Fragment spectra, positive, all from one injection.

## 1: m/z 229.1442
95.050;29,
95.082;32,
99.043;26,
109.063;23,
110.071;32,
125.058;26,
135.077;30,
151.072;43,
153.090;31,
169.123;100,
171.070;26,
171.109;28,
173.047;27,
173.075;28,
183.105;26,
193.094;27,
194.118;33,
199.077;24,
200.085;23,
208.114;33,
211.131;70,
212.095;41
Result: Tentative composition C12H21O4+. Much of the strong signal is not assigned to this ion. Eluted at 161 s.

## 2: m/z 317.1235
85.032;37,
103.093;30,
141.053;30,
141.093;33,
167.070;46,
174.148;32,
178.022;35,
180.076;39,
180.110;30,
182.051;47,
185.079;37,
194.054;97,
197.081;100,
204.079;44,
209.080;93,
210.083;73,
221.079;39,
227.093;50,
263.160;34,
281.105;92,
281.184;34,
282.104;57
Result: Tentative composition C14H21O8+. Much of the strong signal is not assigned to this ion. Eluted at 162 s.

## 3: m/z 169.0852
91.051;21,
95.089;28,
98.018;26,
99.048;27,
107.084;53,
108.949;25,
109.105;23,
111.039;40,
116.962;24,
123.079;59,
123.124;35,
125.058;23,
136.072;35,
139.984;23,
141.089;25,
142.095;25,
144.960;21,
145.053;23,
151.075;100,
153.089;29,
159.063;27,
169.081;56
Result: Mass differences fit H2O to 151.075, CO to 141.089, CH2O2 to 123.079. Eluted at 162 s.

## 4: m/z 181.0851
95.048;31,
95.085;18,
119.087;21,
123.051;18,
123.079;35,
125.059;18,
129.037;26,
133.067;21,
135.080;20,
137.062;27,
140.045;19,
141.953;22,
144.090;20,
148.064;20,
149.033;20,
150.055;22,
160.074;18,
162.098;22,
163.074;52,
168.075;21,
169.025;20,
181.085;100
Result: Tentative composition C10H13O3+. Much of the strong signal is not assigned to this ion. Eluted at 162 s.

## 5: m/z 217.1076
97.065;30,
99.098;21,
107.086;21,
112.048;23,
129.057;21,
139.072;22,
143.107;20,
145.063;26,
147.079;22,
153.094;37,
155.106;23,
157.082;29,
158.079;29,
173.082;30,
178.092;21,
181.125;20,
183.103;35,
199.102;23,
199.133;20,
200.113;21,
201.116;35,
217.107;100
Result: Tentative composition C10H17O5+. Another ion of the same compound would help confirm this. Much of the strong signal is not assigned to this ion. Eluted at 162 s.

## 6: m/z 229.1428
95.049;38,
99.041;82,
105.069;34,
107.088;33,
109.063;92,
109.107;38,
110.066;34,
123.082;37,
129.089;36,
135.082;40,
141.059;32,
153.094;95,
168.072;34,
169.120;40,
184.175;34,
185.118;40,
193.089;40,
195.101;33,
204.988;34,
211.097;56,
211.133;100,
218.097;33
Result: Tentative composition C12H21O4+. A better scan would help confirm this. Much of the strong signal is not assigned to this ion. Eluted at 162 s.

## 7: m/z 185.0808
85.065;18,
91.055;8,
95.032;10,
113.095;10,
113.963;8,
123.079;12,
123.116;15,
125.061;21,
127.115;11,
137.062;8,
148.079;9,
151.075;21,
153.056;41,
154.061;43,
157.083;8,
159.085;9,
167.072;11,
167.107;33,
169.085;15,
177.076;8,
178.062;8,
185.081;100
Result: Ion formula C9H13O4+; adduct and structure open. A better scan would help confirm this. Eluted at 163 s.

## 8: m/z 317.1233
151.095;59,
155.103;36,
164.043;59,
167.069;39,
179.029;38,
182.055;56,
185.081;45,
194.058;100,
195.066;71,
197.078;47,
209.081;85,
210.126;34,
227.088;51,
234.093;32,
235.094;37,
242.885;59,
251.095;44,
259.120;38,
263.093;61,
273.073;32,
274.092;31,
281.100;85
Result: Tentative composition C14H21O8+. May be an in-source fragment. Much of the strong signal is not assigned to this ion. Eluted at 163 s.

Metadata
Listed for the study as a whole: Homo sapiens, environmental samples
MS platform: maXis
Preparation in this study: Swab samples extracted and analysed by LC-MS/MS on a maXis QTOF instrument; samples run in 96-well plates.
Sample: material: house wall surface
Study: Amazon skin and environmental samples
